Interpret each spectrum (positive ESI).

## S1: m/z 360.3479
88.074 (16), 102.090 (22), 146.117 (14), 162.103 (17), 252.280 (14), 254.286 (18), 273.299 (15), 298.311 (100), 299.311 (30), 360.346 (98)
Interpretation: Ion formula probably C21H46NO3+. RT = 401 s

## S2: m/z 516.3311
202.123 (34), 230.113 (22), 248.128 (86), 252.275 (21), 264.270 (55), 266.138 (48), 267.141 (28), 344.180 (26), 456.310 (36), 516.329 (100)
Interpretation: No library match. Formula: undetermined. Precursor loses C2H4O2 to 456.310. RT = 542 s

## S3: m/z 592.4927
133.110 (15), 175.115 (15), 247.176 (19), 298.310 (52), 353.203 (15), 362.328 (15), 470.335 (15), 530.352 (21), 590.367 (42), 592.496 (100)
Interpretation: Ion formula probably C36H66NO5+. A better scan would help confirm this. RT = 535 s

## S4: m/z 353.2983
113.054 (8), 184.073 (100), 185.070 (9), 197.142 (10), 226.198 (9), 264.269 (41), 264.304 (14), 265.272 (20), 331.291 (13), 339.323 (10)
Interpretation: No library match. Formula: undetermined. RT = 580 s

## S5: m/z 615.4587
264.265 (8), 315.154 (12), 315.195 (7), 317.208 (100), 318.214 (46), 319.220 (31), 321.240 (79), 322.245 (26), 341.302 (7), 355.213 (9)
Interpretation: Ion formula probably C36H64NaO6+. RT = 434 s.
Peak assignments: 317.208 = C18H30NaO3+; 321.240 = C18H34NaO3+; 355.213 = C19H31O6+

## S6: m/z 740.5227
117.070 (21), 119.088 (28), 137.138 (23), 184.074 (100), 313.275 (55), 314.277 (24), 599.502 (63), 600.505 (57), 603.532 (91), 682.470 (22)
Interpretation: The ion is C41H75NO8P+. RT = 507 s

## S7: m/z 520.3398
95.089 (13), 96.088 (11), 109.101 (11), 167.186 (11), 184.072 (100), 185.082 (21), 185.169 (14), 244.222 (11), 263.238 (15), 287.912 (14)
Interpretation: The ion is C26H51NO7P+. RT = 379 s

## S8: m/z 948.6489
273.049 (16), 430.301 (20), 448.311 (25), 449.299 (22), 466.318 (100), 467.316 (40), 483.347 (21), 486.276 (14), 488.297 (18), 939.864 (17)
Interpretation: Ion formula probably C52H90N3O12+. Another ion of the same compound would help confirm this. (p = 0.88). RT = 301 s.
Peak assignments: 273.049 = C10H11NO8+•; 466.318 = C26H44NO6+; 467.316 = C30H43O4+; 483.347 = C31H47O4+; 486.276 = C30H36N3O3+

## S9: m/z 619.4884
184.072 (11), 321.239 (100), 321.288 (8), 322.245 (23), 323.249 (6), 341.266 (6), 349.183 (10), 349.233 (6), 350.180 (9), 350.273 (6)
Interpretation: Ion formula probably C36H68NaO6+. A better scan would help confirm this. (p = 0.60). RT = 471 s.
Peak assignments: 321.239 = C18H34NaO3+; 341.266 = C18H38NaO4+

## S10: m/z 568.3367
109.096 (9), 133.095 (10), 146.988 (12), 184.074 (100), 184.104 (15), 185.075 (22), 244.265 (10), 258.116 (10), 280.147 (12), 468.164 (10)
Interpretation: A weak lead: LPC 22:6, C30H50NO7P, [M+H]+. A better scan would help confirm this. (p = 0.59). RT = 392 s

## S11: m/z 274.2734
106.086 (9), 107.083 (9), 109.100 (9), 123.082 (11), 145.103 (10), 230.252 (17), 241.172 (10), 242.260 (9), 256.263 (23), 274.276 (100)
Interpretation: Ion formula probably C16H36NO2+. RT = 336 s

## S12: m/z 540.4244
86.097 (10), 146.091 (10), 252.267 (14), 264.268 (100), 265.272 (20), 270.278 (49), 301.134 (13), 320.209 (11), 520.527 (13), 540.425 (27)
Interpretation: Ion formula probably C31H58NO6+. A better scan would help confirm this. RT = 486 s

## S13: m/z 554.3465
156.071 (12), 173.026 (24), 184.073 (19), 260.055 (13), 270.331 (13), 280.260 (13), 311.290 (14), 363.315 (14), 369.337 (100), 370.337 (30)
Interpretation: Ion formula probably C26H53NO9P+. RT = 489 s

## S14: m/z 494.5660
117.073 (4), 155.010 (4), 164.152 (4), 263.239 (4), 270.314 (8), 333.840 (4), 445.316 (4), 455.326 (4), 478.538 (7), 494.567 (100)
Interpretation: Ion formula probably C34H72N+. RT = 634 s

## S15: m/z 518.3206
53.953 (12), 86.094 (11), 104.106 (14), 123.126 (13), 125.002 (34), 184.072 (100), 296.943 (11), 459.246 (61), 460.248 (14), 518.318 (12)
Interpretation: The ion is C24H50NNaO7P+. A better scan would help confirm this. RT = 406 s

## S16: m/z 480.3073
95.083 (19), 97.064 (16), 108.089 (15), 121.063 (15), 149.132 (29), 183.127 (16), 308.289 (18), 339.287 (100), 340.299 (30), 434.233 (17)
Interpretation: The ion is C23H47NO7P+. A better scan would help confirm this. Some main peaks are unassigned, so the spectrum may be mixed. RT = 406 s

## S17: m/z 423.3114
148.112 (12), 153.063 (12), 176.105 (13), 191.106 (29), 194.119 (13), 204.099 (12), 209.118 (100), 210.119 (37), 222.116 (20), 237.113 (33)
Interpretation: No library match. Formula: undetermined. By mass alone: 148.112 C10H14N+. RT = 547 s

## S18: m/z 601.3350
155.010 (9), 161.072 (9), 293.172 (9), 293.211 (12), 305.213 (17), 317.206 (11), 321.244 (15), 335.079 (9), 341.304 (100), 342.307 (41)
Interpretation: Probably LPI 18:0, C27H53O12P, as [M+H]+. A better scan would help confirm this. (p = 0.70). RT = 436 s.
Peak assignments: 293.211 = C18H29O3+; 305.213 = C19H29O3+; 321.244 = C20H33O3+; 341.304 = C21H41O3+

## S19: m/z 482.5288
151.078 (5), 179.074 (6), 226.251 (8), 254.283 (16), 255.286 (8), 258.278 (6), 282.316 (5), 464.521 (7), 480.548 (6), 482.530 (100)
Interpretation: Ion formula probably C32H68NO+. A better scan would help confirm this. RT = 566 s

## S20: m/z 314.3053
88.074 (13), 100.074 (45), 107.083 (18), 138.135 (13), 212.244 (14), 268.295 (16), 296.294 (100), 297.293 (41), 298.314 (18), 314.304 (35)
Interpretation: The ion is C19H40NO2+. Some main peaks are unassigned, so the spectrum may be mixed. RT = 414 s

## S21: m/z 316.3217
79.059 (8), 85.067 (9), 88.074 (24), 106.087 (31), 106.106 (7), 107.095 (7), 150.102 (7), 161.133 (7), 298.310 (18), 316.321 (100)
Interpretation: Ion formula probably C19H42NO2+. RT = 368 s

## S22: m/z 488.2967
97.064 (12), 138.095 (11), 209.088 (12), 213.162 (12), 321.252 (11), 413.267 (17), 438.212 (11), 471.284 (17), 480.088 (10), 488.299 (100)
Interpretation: Ion formula probably C26H43NNaO6+. A better scan would help confirm this. RT = 293 s

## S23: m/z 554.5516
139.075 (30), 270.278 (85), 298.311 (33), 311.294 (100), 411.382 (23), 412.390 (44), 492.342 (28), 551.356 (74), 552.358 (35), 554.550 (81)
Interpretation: Ion formula probably C35H72NO3+. A better scan would help confirm this. Some main peaks are unassigned, so the spectrum may be mixed. RT = 574 s

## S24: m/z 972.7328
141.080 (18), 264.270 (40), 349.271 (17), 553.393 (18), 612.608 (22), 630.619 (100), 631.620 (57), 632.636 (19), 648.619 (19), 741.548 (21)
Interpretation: Probably Hex2Cer 42:2;O2, C54H101NO13, as [M+H]+. RT = 482 s

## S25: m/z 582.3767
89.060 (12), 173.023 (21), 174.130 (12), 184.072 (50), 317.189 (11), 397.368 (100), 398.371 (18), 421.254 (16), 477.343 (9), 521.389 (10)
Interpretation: Ion formula probably C28H57NO9P+. (p = 0.88). RT = 538 s.
Peak assignments: 89.060 = C4H9O2+; 397.368 = C25H49O3+

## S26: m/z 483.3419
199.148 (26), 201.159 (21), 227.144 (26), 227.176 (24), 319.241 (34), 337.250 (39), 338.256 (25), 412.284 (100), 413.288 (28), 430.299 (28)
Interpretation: [M+NH4]+ of C26H43NO6; probably glycocholic acid, CC(CCC(=O)NCC(=O)O)C1CCC2C3C(O)CC4CC(O)CCC4(C)C3CC(O)C12C or a near isomer. RT = 288 s

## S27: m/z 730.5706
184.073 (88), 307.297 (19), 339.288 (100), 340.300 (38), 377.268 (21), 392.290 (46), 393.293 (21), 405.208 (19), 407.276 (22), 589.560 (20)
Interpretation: Ion formula probably C41H81NO7P+. A better scan would help confirm this. RT = 469 s

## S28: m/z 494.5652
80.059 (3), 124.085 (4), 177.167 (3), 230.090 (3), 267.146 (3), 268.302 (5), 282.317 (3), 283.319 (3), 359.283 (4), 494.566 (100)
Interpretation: Ion formula probably C34H72N+. RT = 602 s

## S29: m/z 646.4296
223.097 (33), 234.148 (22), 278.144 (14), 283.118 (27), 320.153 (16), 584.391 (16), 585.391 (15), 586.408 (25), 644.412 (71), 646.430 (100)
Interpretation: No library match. Formula: undetermined. Precursor loses C2H4O2 to 586.408. RT = 587 s

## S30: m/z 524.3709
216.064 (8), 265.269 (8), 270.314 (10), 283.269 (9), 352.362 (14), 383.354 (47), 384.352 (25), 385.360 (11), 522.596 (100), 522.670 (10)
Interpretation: Ion formula probably C26H55NO7P+. RT = 514 s

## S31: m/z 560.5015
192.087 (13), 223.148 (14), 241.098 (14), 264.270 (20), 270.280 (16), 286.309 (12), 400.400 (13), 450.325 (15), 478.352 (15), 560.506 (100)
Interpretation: Ion formula probably C34H67NNaO3+. Another ion of the same compound would help confirm this. RT = 524 s

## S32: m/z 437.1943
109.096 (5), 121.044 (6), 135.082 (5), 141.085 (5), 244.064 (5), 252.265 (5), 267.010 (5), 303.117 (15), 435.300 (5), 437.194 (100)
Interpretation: Ion formula probably C24H30NaO6+. A better scan would help confirm this. RT = 364 s

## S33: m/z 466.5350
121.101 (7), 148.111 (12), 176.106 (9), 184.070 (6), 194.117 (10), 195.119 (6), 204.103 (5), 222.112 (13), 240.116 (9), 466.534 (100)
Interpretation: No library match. Formula: undetermined. By mass alone: 121.101 C9H13+. RT = 607 s

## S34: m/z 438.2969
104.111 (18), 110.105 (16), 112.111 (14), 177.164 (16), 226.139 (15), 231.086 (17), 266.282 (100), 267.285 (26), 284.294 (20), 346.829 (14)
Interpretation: The ion is C21H45NO6P+. A better scan would help confirm this. RT = 418 s

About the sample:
Species: Homo sapiens sputum microbiota
MS platform: maXis
This injection: material: cystic fibrosis sputum; treatment: sputum alone (no food)
Data set: CF Sputum vs. Food
Tags: sputum
